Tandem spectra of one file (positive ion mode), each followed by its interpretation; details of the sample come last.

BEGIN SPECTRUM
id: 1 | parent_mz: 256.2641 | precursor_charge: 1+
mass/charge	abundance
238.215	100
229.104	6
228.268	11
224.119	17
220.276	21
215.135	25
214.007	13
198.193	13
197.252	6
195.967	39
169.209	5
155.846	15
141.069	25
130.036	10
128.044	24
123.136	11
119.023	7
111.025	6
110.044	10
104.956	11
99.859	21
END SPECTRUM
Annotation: Tentative composition C16H34NO+. A better scan would help confirm this. Some main peaks are unassigned, so the spectrum may be mixed. Elutes at 32.9 min.

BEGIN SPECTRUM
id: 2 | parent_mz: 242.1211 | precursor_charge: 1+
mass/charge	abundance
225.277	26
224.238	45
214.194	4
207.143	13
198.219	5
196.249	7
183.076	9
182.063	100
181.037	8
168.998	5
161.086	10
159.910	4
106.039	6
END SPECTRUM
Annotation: Tentative composition C12H20NO2S+. A better scan would help confirm this. Elutes at 33.0 min.
Fragment ions: 182.063 = C9H12NOS+

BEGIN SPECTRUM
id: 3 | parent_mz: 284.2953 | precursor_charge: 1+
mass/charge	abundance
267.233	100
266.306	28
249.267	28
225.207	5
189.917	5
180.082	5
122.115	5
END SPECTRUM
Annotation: Tentative composition C18H38NO+. Some main peaks are unassigned, so the spectrum may be mixed. Elutes at 33.0 min.

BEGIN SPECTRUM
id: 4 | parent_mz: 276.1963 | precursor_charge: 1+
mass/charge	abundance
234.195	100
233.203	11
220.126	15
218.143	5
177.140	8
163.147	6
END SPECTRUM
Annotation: Composition C17H26NO2+; not identified further. A better scan would help confirm this. Some main peaks are unassigned, so the spectrum may be mixed. Elutes at 33.3 min.

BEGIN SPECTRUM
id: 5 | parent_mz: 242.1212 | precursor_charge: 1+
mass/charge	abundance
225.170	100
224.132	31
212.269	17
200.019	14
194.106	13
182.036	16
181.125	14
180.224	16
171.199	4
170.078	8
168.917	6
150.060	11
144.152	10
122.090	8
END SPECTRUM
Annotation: Tentative composition C12H20NO2S+. A better scan would help confirm this. Some main peaks are unassigned, so the spectrum may be mixed. Elutes at 33.5 min.

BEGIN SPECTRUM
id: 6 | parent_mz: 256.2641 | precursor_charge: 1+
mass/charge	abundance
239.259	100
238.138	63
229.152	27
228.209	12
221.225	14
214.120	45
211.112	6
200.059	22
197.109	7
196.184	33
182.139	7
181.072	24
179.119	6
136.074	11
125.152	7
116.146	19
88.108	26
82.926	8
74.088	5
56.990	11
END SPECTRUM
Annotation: Tentative composition C16H34NO+. A better scan would help confirm this. Some main peaks are unassigned, so the spectrum may be mixed. Elutes at 33.5 min.

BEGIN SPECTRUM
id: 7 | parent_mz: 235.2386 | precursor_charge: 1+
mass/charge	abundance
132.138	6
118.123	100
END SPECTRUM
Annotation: Tentative composition C12H31N2O2+. A better scan would help confirm this. Elutes at 33.5 min.
Fragment ions: 132.138 = C7H18NO+; 118.123 = C6H16NO+

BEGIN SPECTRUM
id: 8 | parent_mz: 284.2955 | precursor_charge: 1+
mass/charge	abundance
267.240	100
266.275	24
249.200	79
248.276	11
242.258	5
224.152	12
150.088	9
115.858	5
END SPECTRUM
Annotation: Tentative composition C18H38NO+. Some main peaks are unassigned, so the spectrum may be mixed. Elutes at 33.7 min.

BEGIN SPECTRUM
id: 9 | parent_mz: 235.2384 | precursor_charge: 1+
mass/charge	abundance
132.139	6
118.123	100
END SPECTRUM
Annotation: Tentative composition C12H31N2O2+. Elutes at 33.9 min.
Fragment ions: 132.139 = C7H18NO+; 118.123 = C6H16NO+

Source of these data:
Sample origin: Homo sapiens
MS platform: LTQ Orbitrap Velos
Strain: HEK293T-ACE2
Material: cells
Treatment: mock infection
Title: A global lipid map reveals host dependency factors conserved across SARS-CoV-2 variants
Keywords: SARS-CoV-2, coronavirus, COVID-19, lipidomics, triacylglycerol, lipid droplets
